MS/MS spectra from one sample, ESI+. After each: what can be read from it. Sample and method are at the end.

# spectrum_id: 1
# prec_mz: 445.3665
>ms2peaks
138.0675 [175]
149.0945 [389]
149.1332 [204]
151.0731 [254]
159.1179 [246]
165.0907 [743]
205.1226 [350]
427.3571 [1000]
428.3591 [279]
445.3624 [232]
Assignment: Tentative composition C29H49O3+. Class: Prenol lipids. (p = 0.66). RT = 607 s.
Peaks: 445.3624 = C29H49O3+ (precursor) | 427.3571 = C29H47O2+ loss of H2O | 205.1226 = C13H17O2+ | 165.0907 = C10H13O2+ | 149.1332 = C11H17+ | 138.0675 = C8H10O2+•

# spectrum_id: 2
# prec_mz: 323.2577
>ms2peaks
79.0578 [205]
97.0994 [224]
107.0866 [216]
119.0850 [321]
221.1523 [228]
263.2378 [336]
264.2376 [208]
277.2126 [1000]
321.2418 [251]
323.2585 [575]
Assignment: Ion formula C20H35O3+; adduct and structure open. Some main peaks are unassigned, so the spectrum may be mixed. RT = 593 s

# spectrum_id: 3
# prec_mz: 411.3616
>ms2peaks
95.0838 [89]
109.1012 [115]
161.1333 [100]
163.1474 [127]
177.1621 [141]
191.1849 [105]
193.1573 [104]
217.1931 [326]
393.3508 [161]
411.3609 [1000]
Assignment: Ion formula C29H47O+; adduct and structure open. RT = 605 s

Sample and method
Organism: Mus musculus
MS platform: maXis
Study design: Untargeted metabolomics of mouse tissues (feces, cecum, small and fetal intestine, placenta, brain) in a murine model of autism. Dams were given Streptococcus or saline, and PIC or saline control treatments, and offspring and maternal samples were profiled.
Dataset: CalTech murine model autism study
